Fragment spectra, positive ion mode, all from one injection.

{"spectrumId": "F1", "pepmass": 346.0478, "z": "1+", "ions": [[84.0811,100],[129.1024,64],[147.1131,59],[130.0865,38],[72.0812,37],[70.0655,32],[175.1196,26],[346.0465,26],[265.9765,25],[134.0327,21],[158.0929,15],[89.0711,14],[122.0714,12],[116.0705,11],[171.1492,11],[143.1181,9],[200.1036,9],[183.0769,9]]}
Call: Low-mass fragments fit 143.1181 C7H15N2O+, 130.0865 C6H12NO2+, 129.1024 C6H13N2O+, 122.0714 C6H8N3+, 116.0705 C5H10NO2+, 89.0711 C3H9N2O+, 84.0811 C5H10N+, 72.0812 C4H10N+, 70.0655 C4H8N+. Observed at 0.3 min.

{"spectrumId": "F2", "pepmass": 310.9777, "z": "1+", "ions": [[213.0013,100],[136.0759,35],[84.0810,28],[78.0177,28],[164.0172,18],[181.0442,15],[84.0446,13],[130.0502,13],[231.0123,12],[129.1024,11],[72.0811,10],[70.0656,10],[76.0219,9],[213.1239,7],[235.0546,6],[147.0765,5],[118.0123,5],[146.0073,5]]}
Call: Precursor loses HPO3 to 231.0123, H3PO4 to 213.0013. Low-mass fragments fit 84.0810 C5H10N+, 84.0446 C4H6NO+, 72.0811 C4H10N+, 70.0656 C4H8N+. Observed at 0.3 min.

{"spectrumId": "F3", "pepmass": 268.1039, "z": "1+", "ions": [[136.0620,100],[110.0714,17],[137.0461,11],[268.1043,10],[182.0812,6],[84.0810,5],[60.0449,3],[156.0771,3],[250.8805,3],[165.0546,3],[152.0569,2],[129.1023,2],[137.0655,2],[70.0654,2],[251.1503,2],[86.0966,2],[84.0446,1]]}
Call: Likely Adenosine, Nc1ncnc2c1ncn2C1OC(CO)C(O)C1O (C10H13N5O4, [M+H]+). Class: Purine nucleosides. Observed at 0.3 min.
Peak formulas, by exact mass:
84.0810 = C5H10N+ loss of C5H4N4O4
110.0714 = C5H8N3+ loss of C5H6N2O4
136.0620 = C5H6N5+ protonated adenine
137.0461 = C5H5N4O+ loss of C5H9NO3
268.1043 = C10H14N5O4+ (precursor)
Candidates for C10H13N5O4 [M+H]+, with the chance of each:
Adenosine, Nc1ncnc2c1ncn2C1OC(CO)C(O)C1O, p=0.89
none of these, p=0.11

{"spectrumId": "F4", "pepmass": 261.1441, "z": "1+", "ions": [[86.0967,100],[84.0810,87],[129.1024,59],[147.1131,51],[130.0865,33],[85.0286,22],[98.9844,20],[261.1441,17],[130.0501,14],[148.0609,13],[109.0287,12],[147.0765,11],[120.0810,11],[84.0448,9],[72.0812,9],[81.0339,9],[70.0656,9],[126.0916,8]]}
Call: [M+H]+ of C11H20N2O5; a weak lead is Leu-Glu, CC(C)CC(N)C(=O)NC(CCC(=O)O)C(=O)O or something close to it. Observed at 0.4 min.
Peak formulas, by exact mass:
70.0656 = C4H8N+ loss of C7H13NO5
72.0812 = C4H10N+ loss of C7H11NO5
81.0339 = C5H5O+ loss of C6H16N2O4
84.0448 = C4H6NO+ loss of C7H15NO4
84.0810 = C5H10N+ loss of C6H11NO5
85.0286 = C4H5O2+ loss of C7H16N2O3
86.0967 = C5H12N+ loss of C6H9NO5
109.0287 = C6H5O2+ loss of C5H16N2O3
120.0810 = C8H10N+ loss of C3H11NO5
126.0916 = C7H12NO+ loss of C4H9NO4
129.1024 = C6H13N2O+ loss of C5H8O4
130.0501 = C5H8NO3+ loss of C6H13NO2
130.0865 = C6H12NO2+ loss of C5H9NO3
147.0765 = C5H11N2O3+ loss of C6H10O2
147.1131 = C6H15N2O2+ loss of C5H6O3
148.0609 = C5H10NO4+ loss of C6H11NO
261.1441 = C11H21N2O5+ (precursor)
Candidates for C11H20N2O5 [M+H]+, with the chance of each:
Isoleucylglutamate, CCC(C)C(N)C(=O)NC(CCC(=O)O)C(=O)O, p=0.16
Leu-Glu, CC(C)CC(N)C(=O)NC(CCC(=O)O)C(=O)O, p=0.08
none of these, p=0.76

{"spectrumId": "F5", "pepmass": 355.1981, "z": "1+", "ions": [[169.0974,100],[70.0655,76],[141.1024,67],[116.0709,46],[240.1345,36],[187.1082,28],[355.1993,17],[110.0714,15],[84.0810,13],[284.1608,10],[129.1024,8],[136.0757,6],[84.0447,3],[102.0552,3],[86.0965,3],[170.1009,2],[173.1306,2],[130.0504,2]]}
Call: [M+H]+ of C16H26N4O5; probably CC(N)C(=O)N1CCCC1C(=O)NC(C)C(=O)N1CCCC1C(=O)O or a near isomer. Class: Polypeptides. Observed at 0.4 min.
Peak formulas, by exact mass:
70.0655 = C4H8N+
84.0810 = C5H10N+
110.0714 = C5H8N3+
116.0709 = C5H10NO2+
129.1024 = C6H13N2O+
136.0757 = C8H10NO+
141.1024 = C7H13N2O+
169.0974 = C8H13N2O2+ loss of C8H14N2O3
187.1082 = C8H15N2O3+ loss of C8H12N2O2
240.1345 = C11H18N3O3+ loss of C5H9NO2
284.1608 = C13H22N3O4+ loss of C3H5NO
355.1993 = C16H27N4O5+ (precursor)
Candidates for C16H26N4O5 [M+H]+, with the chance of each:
CC(N)C(=O)N1CCCC1C(=O)NC(C)C(=O)N1CCCC1C(=O)O, p=0.77
none of these, p=0.23

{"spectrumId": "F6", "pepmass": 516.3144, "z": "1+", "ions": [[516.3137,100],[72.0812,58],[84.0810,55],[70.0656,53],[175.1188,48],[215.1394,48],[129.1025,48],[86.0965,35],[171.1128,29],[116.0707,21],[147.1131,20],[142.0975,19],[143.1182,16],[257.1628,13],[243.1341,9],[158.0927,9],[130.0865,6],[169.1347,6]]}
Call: Ion C22H42N7O7+, likely [M+H]+ of C22H41N7O7; structure open. Class: Polypeptides. A better scan would help confirm this. Observed at 0.5 min.
Peak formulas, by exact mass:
70.0656 = C4H8N+
72.0812 = C4H10N+
84.0810 = C5H10N+
86.0965 = C5H12N+
116.0707 = C5H10NO2+
129.1025 = C6H13N2O+
130.0865 = C6H12NO2+
142.0975 = C6H12N3O+
143.1182 = C7H15N2O+
147.1131 = C6H15N2O2+
158.0927 = C6H12N3O2+
169.1347 = C9H17N2O+
171.1128 = C8H15N2O2+
175.1188 = C6H15N4O2+
215.1394 = C10H19N2O3+
243.1341 = C11H19N2O4+
516.3137 = C22H42N7O7+ (precursor)
Candidates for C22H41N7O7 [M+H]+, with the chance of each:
CCC(C)C(NC(=O)C(NC(=O)C(N)CCC(=O)O)C(C)C)C(=O)NC(CCCNC(=N)N)C(=O)O (in silico), p=0.12
none of these, p=0.88

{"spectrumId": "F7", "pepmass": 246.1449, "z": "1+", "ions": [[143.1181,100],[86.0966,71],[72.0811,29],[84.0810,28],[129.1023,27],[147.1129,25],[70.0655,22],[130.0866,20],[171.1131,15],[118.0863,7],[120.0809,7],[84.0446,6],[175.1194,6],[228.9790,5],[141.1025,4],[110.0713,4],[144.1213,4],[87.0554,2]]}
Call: Ion C10H20N3O4+, likely [M+H]+ of C10H19N3O4; structure open. Class: Carboxylic acids and derivatives. A better scan would help confirm this. Observed at 0.5 min.
Peak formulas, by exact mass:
70.0655 = C4H8N+ loss of C6H12N2O4
72.0811 = C4H10N+ loss of C6H10N2O4
84.0446 = C4H6NO+ loss of C6H14N2O3
84.0810 = C5H10N+ loss of C5H10N2O4
86.0966 = C5H12N+ loss of C5H8N2O4
118.0863 = C5H12NO2+ loss of C5H8N2O2
120.0809 = C8H10N+ loss of C2H10N2O4
129.1023 = C6H13N2O+ loss of C4H7NO3
130.0866 = C6H12NO2+ loss of C4H8N2O2
141.1025 = C7H13N2O+ loss of C3H7NO3
143.1181 = C7H15N2O+ loss of C3H5NO3
147.1129 = C6H15N2O2+ loss of C4H5NO2
171.1131 = C8H15N2O2+ loss of C2H5NO2

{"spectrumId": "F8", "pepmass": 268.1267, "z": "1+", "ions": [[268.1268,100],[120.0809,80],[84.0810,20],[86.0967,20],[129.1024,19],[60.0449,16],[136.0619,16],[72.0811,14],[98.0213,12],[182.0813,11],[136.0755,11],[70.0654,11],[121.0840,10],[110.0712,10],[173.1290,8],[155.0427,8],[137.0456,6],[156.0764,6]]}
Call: Ion C10H19N3NaO4+, likely [M+Na]+ of C10H19N3O4; structure open. Observed at 0.5 min.
Peak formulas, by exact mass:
60.0449 = C2H6NO+
70.0654 = C4H8N+ loss of C6H11N2NaO4
72.0811 = C4H10N+ loss of C6H9N2NaO4
84.0810 = C5H10N+ loss of C5H9N2NaO4
86.0967 = C5H12N+ loss of C5H7N2NaO4
98.0213 = C2H5NNaO2+ loss of C8H14N2O2
110.0712 = C5H8N3+ loss of C5H11NaO4
120.0809 = C8H10N+ loss of C2H9N2NaO4
129.1024 = C6H13N2O+ loss of C4H6NNaO3
136.0755 = C8H10NO+ loss of C2H9N2NaO3
155.0427 = C4H8N2NaO3+ loss of C6H11NO
156.0764 = C6H10N3O2+ loss of C4H9NaO2
173.1290 = C8H17N2O2+ loss of C2H2NNaO2
182.0813 = C9H12NO3+ loss of CH7N2NaO
268.1268 = C10H19N3NaO4+ (precursor)

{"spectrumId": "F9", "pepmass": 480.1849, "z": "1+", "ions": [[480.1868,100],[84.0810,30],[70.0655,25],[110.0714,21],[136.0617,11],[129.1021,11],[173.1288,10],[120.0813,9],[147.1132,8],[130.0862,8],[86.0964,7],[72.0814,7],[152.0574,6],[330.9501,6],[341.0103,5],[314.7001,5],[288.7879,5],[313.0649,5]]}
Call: Low-mass fragments fit 173.1288 C8H17N2O2+, 147.1132 C6H15N2O2+, 136.0617 C5H6N5+, 130.0862 C6H12NO2+, 129.1021 C6H13N2O+, 120.0813 C8H10N+, 110.0714 C5H8N3+, 86.0964 C5H12N+, 84.0810 C5H10N+, 72.0814 C4H10N+, 70.0655 C4H8N+. Observed at 0.5 min.

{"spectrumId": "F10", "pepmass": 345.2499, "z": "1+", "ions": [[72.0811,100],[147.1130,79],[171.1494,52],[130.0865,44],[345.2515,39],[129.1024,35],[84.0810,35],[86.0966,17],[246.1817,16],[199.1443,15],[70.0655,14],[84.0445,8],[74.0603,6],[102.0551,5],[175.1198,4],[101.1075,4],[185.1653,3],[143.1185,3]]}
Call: [M+H]+ of C16H32N4O4; a weak lead is valylvalyllysine, CC(C)C(N)C(=O)NC(C(=O)NC(CCCCN)C(=O)O)C(C)C or something close to it. Class: Polypeptides. Observed at 0.5 min.
Peak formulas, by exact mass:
70.0655 = C4H8N+
72.0811 = C4H10N+
74.0603 = C3H8NO+
84.0445 = C4H6NO+
84.0810 = C5H10N+
86.0966 = C5H12N+
102.0551 = C4H8NO2+
129.1024 = C6H13N2O+
130.0865 = C6H12NO2+
147.1130 = C6H15N2O2+ loss of C10H18N2O2
171.1494 = C9H19N2O+ loss of C7H14N2O3
199.1443 = C10H19N2O2+ loss of C6H14N2O2
246.1817 = C11H24N3O3+ loss of C5H9NO
345.2515 = C16H33N4O4+ (precursor)
Candidates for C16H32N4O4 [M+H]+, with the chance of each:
valylvalyllysine, CC(C)C(N)C(=O)NC(C(=O)NC(CCCCN)C(=O)O)C(C)C, p=0.66
none of these, p=0.34

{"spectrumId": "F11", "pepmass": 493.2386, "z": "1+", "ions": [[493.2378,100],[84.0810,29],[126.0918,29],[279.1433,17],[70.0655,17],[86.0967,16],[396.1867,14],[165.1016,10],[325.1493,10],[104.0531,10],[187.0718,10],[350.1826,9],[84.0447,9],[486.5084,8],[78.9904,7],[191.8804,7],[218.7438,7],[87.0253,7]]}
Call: Ion C20H34N6NaO7+, likely [M+Na]+ of C20H34N6O7; structure open. Class: Polypeptides. A better scan would help confirm this. Observed at 0.5 min.
Peak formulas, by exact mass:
70.0655 = C4H8N+
84.0447 = C4H6NO+
84.0810 = C5H10N+
86.0967 = C5H12N+
126.0918 = C7H12NO+
165.1016 = C9H13N2O+
187.0718 = C7H11N2O4+
325.1493 = C12H22N4NaO5+ loss of C8H12N2O2
350.1826 = C16H24N5O4+ loss of C4H10NNaO3
493.2378 = C20H34N6NaO7+ (precursor)

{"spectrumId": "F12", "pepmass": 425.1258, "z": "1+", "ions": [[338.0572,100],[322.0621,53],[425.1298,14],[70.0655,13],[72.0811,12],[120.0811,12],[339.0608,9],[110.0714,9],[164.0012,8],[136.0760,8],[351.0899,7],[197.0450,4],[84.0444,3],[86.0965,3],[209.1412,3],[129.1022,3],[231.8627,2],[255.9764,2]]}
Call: Low-mass fragments fit 136.0760 C8H10NO+, 120.0811 C8H10N+, 110.0714 C5H8N3+, 72.0811 C4H10N+, 70.0655 C4H8N+. Observed at 0.6 min.

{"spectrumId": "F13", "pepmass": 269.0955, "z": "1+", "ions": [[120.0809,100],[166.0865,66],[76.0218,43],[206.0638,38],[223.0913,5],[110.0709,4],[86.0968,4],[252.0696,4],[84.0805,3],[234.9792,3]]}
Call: [M+H]+ of C12H16N2O3S; probably Cysteinyl-phenylalanine, NC(CS)C(=O)NC(Cc1ccccc1)C(=O)O or a near isomer. Class: Carboxylic acids and derivatives. Observed at 1.1 min.
Peak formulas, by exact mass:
76.0218 = C2H6NS+ loss of C10H11NO3
86.0968 = C5H12N+ loss of C7H5NO3S
120.0809 = C8H10N+ loss of C4H7NO3S
166.0865 = C9H12NO2+ loss of C3H5NOS
206.0638 = C11H12NOS+ loss of CH5NO2
Candidates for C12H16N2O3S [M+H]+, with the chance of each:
Cysteinyl-phenylalanine, NC(CS)C(=O)NC(Cc1ccccc1)C(=O)O, p=0.78
none of these, p=0.22

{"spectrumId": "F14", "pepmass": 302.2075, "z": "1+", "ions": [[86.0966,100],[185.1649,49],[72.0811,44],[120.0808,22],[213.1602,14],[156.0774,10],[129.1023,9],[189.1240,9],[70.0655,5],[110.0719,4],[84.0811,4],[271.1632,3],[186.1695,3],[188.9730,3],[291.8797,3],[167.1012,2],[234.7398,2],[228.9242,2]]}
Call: [M+H]+ of C14H27N3O4; a weak lead is Ile-Val-Ala, CCC(C)C(N)C(=O)NC(C(=O)NC(C)C(=O)O)C(C)C or something close to it. Observed at 1.2 min.
Peak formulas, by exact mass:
70.0655 = C4H8N+
72.0811 = C4H10N+
86.0966 = C5H12N+
120.0808 = C8H10N+ loss of C6H18N2O4
129.1023 = C6H13N2O+ loss of C8H15NO3
156.0774 = C6H10N3O2+ loss of C8H18O2
185.1649 = C10H21N2O+ loss of C4H7NO3
189.1240 = C8H17N2O3+ loss of C6H11NO
213.1602 = C11H21N2O2+ loss of C3H7NO2
Candidates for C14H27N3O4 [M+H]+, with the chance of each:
Ile-Val-Ala, CCC(C)C(N)C(=O)NC(C(=O)NC(C)C(=O)O)C(C)C, p=0.24
Val-Ile-Ala, CCC(C)C(NC(=O)C(N)C(C)C)C(=O)NC(C)C(=O)O, p=0.04
Leu-Val-Ala, CC(C)CC(N)C(=O)NC(C(=O)NC(C)C(=O)O)C(C)C, p=0.03
none of these, p=0.69

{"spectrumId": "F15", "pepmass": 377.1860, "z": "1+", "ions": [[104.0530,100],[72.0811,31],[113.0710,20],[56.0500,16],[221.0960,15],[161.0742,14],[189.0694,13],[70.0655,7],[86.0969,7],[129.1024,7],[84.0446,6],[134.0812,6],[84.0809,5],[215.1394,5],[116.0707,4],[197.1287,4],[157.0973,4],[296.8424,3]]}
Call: Low-mass fragments fit 134.0812 C5H12NO3+, 129.1024 C6H13N2O+, 113.0710 C5H9N2O+, 86.0969 C5H12N+, 84.0809 C5H10N+, 84.0446 C4H6NO+, 72.0811 C4H10N+, 70.0655 C4H8N+, 56.0500 C3H6N+. Candidate ion formulas, none certain: C15H29N4O5S+ (97% of fragment height). Observed at 1.3 min.

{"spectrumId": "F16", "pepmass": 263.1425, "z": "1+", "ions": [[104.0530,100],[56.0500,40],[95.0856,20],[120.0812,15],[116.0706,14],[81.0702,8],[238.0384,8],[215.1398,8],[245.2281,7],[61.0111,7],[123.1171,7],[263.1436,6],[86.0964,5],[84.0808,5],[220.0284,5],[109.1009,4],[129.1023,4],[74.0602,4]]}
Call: Ion C11H23N2O3S+, likely [M+H]+ of C11H22N2O3S; structure open. Class: Carboxylic acids and derivatives. Observed at 1.6 min.
Peak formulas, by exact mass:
56.0500 = C3H6N+
61.0111 = C2H5S+
81.0702 = C6H9+ loss of C5H14N2O3S
84.0808 = C5H10N+ loss of C6H13NO3S
86.0964 = C5H12N+ loss of C6H11NO3S
95.0856 = C7H11+ loss of C4H12N2O3S
104.0530 = C4H10NS+ loss of C7H13NO3
116.0706 = C5H10NO2+ loss of C6H13NOS
120.0812 = C8H10N+ loss of C3H13NO3S
123.1171 = C9H15+ loss of C2H8N2O3S
215.1398 = C10H19N2O3+ loss of CH4S
263.1436 = C11H23N2O3S+ (precursor)
Candidates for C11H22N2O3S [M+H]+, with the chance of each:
methionylisoleucine, CCC(C)C(NC(=O)C(N)CCSC)C(=O)O, p=0.30
Met-Leu, CSCCC(N)C(=O)NC(CC(C)C)C(=O)O, p=0.17
none of these, p=0.53

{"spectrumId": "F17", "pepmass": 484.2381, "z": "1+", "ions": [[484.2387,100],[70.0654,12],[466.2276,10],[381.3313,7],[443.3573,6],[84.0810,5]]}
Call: Tentative composition C19H35N5NaO8+. This ion alone may not settle the call. Observed at 1.9 min.
Peak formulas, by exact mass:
70.0654 = C4H8N+
84.0810 = C5H10N+
466.2276 = C19H33N5NaO7+ loss of H2O
484.2387 = C19H35N5NaO8+ (precursor)

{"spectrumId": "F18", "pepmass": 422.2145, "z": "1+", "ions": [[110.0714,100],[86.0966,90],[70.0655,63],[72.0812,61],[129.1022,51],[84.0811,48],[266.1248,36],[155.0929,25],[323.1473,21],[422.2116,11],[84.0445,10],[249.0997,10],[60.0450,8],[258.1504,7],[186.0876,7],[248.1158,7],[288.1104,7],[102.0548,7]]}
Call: Low-mass fragments fit 155.0929 C6H11N4O+, 129.1022 C6H13N2O+, 110.0714 C5H8N3+, 102.0548 C4H8NO2+, 86.0966 C5H12N+, 84.0811 C5H10N+, 84.0445 C4H6NO+, 72.0812 C4H10N+, 70.0655 C4H8N+, 60.0450 C2H6NO+. Observed at 2.1 min.

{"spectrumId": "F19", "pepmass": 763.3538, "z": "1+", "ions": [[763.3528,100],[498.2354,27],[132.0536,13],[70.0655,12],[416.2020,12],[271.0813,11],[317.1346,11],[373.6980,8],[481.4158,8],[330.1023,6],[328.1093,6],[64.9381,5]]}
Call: Ion C31H52N10NaO9S+, likely [M+Na]+ of C31H52N10O9S; structure open. This ion alone may not settle the call. Observed at 2.3 min.
Peak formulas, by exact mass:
70.0655 = C4H8N+
132.0536 = C5H7N3Na+
763.3528 = C31H52N10NaO9S+ (precursor)

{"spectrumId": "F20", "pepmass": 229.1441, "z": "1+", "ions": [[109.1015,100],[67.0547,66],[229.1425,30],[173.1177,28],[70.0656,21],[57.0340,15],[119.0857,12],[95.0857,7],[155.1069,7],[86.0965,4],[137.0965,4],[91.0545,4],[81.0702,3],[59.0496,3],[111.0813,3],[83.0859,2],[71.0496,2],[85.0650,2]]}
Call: Low-mass fragments fit 173.1177 C9H17O3+, 155.1069 C9H15O2+, 109.1015 C8H13+, 95.0857 C7H11+, 70.0656 C4H8N+, 67.0547 C5H7+, 57.0340 C3H5O+. Observed at 3.1 min.

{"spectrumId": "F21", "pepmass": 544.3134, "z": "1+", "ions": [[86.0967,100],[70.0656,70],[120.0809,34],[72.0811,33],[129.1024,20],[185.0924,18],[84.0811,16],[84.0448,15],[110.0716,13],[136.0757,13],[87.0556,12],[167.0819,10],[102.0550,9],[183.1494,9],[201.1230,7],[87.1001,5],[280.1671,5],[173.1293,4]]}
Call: Tentative composition C28H42N5O6+. This ion alone may not settle the call. Observed at 3.4 min.
Peak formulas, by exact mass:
70.0656 = C4H8N+
72.0811 = C4H10N+
84.0448 = C4H6NO+
84.0811 = C5H10N+
86.0967 = C5H12N+
87.0556 = C3H7N2O+
102.0550 = C4H8NO2+
110.0716 = C5H8N3+
120.0809 = C8H10N+
129.1024 = C6H13N2O+
136.0757 = C8H10NO+
167.0819 = C8H11N2O2+
173.1293 = C8H17N2O2+
183.1494 = C10H19N2O+
185.0924 = C8H13N2O3+
201.1230 = C9H17N2O3+

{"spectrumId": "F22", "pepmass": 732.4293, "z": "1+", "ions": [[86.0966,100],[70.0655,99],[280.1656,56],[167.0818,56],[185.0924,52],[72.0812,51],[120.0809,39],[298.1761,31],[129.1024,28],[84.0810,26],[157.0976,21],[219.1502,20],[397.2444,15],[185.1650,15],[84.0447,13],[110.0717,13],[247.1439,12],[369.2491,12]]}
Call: Low-mass fragments fit 167.0818 C8H11N2O2+, 157.0976 C7H13N2O2+, 129.1024 C6H13N2O+, 120.0809 C8H10N+, 110.0717 C5H8N3+, 86.0966 C5H12N+, 84.0810 C5H10N+, 84.0447 C4H6NO+, 72.0812 C4H10N+, 70.0655 C4H8N+. Observed at 3.5 min.

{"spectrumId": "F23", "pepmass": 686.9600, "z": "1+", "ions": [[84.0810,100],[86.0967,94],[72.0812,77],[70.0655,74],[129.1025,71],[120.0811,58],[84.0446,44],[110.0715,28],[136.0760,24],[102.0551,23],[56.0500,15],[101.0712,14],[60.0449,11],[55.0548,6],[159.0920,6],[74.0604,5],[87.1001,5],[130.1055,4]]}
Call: Low-mass fragments fit 159.0920 C10H11N2+, 136.0760 C8H10NO+, 129.1025 C6H13N2O+, 120.0811 C8H10N+, 110.0715 C5H8N3+, 102.0551 C4H8NO2+, 101.0712 C4H9N2O+, 86.0967 C5H12N+, 84.0810 C5H10N+, 84.0446 C4H6NO+, 74.0604 C3H8NO+, 72.0812 C4H10N+, 70.0655 C4H8N+, 60.0449 C2H6NO+, 56.0500 C3H6N+, 55.0548 C4H7+. Observed at 3.7 min.

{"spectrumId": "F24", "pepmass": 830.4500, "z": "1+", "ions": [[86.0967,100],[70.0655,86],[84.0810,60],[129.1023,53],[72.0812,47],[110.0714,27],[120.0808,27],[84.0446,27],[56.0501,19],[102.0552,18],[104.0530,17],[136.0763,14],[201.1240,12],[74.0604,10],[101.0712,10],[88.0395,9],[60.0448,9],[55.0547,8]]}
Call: Low-mass fragments fit 136.0763 C8H10NO+, 129.1023 C6H13N2O+, 120.0808 C8H10N+, 110.0714 C5H8N3+, 102.0552 C4H8NO2+, 101.0712 C4H9N2O+, 88.0395 C3H6NO2+, 86.0967 C5H12N+, 84.0810 C5H10N+, 84.0446 C4H6NO+, 74.0604 C3H8NO+, 72.0812 C4H10N+, 70.0655 C4H8N+, 60.0448 C2H6NO+, 56.0501 C3H6N+, 55.0547 C4H7+. Observed at 3.8 min.

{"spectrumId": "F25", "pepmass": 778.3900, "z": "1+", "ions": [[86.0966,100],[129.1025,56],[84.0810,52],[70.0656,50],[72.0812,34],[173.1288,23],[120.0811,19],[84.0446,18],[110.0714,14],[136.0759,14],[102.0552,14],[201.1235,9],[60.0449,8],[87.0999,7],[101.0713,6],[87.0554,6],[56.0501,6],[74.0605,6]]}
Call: Low-mass fragments fit 173.1288 C8H17N2O2+, 136.0759 C8H10NO+, 129.1025 C6H13N2O+, 120.0811 C8H10N+, 110.0714 C5H8N3+, 102.0552 C4H8NO2+, 101.0713 C4H9N2O+, 87.0554 C3H7N2O+, 86.0966 C5H12N+, 84.0810 C5H10N+, 84.0446 C4H6NO+, 74.0605 C3H8NO+, 72.0812 C4H10N+, 70.0656 C4H8N+, 60.0449 C2H6NO+, 56.0501 C3H6N+. Observed at 3.9 min.

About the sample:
Organism or sample type: Mus musculus
Instrument: Q Exactive
Study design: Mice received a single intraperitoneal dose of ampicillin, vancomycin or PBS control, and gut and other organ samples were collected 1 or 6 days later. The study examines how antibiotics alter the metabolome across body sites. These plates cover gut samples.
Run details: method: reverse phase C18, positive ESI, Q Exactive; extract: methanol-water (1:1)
Study: ABX 3D Mouse Plates 1-16
